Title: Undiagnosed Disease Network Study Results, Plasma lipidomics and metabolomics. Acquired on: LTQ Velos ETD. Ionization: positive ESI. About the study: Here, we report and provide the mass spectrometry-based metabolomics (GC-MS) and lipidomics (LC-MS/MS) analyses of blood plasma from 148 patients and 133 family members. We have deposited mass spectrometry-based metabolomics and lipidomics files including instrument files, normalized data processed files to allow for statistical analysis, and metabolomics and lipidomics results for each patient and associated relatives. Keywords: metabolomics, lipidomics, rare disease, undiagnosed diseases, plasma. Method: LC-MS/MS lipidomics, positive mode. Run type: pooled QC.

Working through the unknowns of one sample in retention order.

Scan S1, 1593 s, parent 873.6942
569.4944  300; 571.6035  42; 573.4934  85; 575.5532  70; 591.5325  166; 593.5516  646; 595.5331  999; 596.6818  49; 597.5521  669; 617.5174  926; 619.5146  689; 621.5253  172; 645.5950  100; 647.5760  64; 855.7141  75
Composition C55H94NaO6+; not identified further. A better scan would help confirm this.

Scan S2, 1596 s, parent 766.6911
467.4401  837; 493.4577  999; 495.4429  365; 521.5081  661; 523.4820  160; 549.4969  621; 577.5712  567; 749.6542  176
Best ion formula, uncertain: C47H92NO6+.

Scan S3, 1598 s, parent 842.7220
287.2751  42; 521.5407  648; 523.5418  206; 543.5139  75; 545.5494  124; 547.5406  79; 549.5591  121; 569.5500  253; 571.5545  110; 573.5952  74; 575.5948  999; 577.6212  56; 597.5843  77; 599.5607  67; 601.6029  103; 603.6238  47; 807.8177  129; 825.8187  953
Best ion formula, uncertain: C53H96NO6+.

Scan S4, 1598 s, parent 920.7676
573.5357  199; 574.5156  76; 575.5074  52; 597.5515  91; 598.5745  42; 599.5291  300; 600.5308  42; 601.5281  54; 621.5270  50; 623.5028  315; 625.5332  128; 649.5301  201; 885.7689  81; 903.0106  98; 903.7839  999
Best ion formula, uncertain: C59H102NO6+.

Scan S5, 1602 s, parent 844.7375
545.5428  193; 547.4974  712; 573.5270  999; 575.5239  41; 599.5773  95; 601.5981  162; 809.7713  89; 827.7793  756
Composition C53H98NO6+; not identified further. A better scan would help confirm this.

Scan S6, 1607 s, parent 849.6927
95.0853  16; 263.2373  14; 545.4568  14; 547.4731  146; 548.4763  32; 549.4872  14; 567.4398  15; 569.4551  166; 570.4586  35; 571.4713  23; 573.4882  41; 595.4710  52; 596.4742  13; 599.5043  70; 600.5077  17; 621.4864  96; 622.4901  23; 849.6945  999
Best ion formula, uncertain: C53H94NaO6+.
Fragment ions: 849.6945 precursor | 621.4864 C39H66NaO4+ | 599.5043 C39H67O4+ | 573.4882 C37H65O4+ | 547.4731 C35H63O4+ | 545.4568 C35H61O4+ | 263.2373 C18H31O+ | 95.0853 C7H11+

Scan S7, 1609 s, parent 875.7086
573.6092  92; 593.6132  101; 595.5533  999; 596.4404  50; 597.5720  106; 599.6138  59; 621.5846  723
Composition C55H96NaO6+; not identified further. A better scan would help confirm this.

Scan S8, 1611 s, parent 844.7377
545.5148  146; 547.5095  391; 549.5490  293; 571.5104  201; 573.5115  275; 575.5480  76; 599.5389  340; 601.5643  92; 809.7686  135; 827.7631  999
Composition C53H98NO6+; not identified further. Likely class: Glycerolipids. A better scan would help confirm this.
Fragment ions: 599.5389 C40H71O3+ | 573.5115 C37H67NO3+• | 571.5104 C38H67O3+ | 547.5095 C36H67O3+ | 545.5148 C33H69O5+
